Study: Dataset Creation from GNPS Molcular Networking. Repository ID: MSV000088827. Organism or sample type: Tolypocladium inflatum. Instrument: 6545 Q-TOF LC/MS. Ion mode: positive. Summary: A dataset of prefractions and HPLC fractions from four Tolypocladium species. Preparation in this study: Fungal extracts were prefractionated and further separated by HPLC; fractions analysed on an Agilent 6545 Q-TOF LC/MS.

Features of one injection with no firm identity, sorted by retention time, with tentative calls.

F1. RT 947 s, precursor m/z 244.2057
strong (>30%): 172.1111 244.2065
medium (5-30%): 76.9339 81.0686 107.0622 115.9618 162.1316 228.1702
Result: C17H26N+; most likely C17H25N as [M+H]+. No structure assigned. (p = 0.83).
Peaks: m/z 244.2065 C17H26N+ (precursor); m/z 172.1111 C12H14N+ loss of C5H12

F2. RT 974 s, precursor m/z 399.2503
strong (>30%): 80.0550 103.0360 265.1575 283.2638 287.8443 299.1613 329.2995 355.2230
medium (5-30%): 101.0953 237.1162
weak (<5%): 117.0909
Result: [M+H]+ of C18H39O7P; best candidate, uncertain: Tri(butoxyethyl)phosphate, CCCCOCCOP(=O)(OCCOCCCC)OCCOCCCC. (p = 0.64).
Peaks: m/z 355.2230 C16H36O6P+ loss of C2H4O; m/z 299.1613 C12H28O6P+; m/z 265.1575 C12H26O4P+; m/z 101.0953 C6H13O+
Candidates for C18H39O7P [M+H]+, with the chance of each: Tri(butoxyethyl)phosphate, CCCCOCCOP(=O)(OCCOCCCC)OCCOCCCC, p=64%; something else, p=36%

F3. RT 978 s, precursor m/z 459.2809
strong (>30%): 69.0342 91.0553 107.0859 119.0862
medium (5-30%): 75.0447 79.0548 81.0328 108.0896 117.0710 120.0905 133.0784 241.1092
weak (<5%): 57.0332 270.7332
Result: Small ions: 119.0862 C9H11+, 107.0859 C8H11+, 79.0548 C6H7+, 75.0447 C3H7O2+, 69.0342 C4H5O+. No confident formula. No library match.

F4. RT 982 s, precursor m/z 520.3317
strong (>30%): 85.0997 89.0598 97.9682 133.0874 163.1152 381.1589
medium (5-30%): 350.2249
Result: Tentative composition C22H50NO12+.

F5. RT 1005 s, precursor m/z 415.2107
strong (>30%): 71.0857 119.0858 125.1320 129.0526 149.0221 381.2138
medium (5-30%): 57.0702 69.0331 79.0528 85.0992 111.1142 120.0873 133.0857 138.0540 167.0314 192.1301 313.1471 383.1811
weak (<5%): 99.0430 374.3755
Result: Tentative composition C24H31O6+.

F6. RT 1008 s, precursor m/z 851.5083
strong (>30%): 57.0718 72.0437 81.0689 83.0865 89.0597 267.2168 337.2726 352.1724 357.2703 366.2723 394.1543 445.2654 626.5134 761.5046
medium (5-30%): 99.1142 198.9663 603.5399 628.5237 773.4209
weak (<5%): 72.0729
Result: Small ions: 89.0597 C4H9O2+, 81.0689 C6H9+, 72.0437 C3H6NO+. Possible markers: 89.0597 (polyethylene glycol unit). No confident formula. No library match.

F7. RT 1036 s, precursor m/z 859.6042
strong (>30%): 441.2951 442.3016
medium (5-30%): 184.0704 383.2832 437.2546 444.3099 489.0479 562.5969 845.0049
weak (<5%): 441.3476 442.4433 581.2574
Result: Tentative composition C52H84NaO8+. (p = 0.73).
Peaks: m/z 441.2951 C26H42NaO4+; m/z 437.2546 C24H37O7+

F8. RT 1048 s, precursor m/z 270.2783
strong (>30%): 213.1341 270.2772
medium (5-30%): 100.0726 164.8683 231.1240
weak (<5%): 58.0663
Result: Tentative composition C17H36NO+. A better scan would help confirm this.
